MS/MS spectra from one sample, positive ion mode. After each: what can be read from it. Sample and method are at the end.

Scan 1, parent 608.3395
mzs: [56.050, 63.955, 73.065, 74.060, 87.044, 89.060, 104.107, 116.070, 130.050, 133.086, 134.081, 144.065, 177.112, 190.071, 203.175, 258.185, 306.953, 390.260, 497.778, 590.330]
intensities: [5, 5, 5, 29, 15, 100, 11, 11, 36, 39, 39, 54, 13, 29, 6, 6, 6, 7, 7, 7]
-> By mass alone: 144.065 C6H10NO3+, 134.081 C5H12NO3+, 133.086 C6H13O3+, 130.050 C5H8NO3+, 116.070 C5H10NO2+, 104.107 C5H14NO+, 89.060 C4H9O2+, 87.044 C4H7O2+, 74.060 C3H8NO+, 73.065 C4H9O+, 56.050 C3H6N+. Tentative formulas, best first: C30H51NNaO10+ 0.28; C27H50N3O12+ 0.11. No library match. Retention time: 5.5 min.

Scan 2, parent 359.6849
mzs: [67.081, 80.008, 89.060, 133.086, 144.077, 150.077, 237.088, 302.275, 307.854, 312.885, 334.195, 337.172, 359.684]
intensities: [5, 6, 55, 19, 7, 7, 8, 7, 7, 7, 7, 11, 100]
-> By mass alone: 150.077 C6H8N5+, 144.077 C5H10N3O2+, 133.086 C6H13O3+, 89.060 C4H9O2+. No formula scored well. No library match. Retention time: 3.2 min.

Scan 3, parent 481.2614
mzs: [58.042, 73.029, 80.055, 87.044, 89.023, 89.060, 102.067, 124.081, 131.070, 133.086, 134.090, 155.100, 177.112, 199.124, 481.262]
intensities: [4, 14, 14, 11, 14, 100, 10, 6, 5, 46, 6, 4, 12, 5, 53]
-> [M+Na]+ of C20H42O11; best candidate, uncertain: decaethylene glycol, OCCOCCOCCOCCOCCOCCOCCOCCOCCOCCO. Confidence 0.64. Retention time: 3.6 min.
Peaks:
- 481.262 C20H42NaO11+ precursor
- 177.112 C8H17O4+
- 133.086 C6H13O3+
- 131.070 C6H11O3+
- 89.060 C4H9O2+
- 89.023 C3H5O3+
- 87.044 C4H7O2+
- 73.029 C3H5O2+
Structure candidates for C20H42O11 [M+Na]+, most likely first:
- 64% decaethylene glycol, OCCOCCOCCOCCOCCOCCOCCOCCOCCOCCO
- 36% not listed

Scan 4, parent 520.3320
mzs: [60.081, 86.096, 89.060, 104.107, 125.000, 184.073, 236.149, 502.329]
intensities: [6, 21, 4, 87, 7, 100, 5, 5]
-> By mass alone: 104.107 C5H14NO+, 86.096 C5H12N+, 60.081 C3H10N+. No formula scored well. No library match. Retention time: 6.1 min.

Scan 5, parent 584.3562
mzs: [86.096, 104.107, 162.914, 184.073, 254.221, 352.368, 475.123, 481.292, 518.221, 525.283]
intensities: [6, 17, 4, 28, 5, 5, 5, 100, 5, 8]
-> By mass alone: 104.107 C5H14NO+, 86.096 C5H12N+. No formula scored well. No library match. Retention time: 5.5 min.

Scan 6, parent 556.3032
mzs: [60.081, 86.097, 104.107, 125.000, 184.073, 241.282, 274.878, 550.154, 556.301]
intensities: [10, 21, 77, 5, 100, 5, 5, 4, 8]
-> Ion C28H47NO8P+, likely [M+H]+ of C28H46NO8P; structure open. Likely class: Glycerophospholipids. Confidence 0.72. Retention time: 4.9 min.
Peaks:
- 556.301 C28H47NO8P+ precursor
- 184.073 C5H15NO4P+
- 125.000 C2H6O4P+
- 104.107 C5H14NO+
- 86.097 C5H12N+
- 60.081 C3H10N+

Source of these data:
Source given for the study: environmental samples
Mass spectrometer: Q Exactive
Method: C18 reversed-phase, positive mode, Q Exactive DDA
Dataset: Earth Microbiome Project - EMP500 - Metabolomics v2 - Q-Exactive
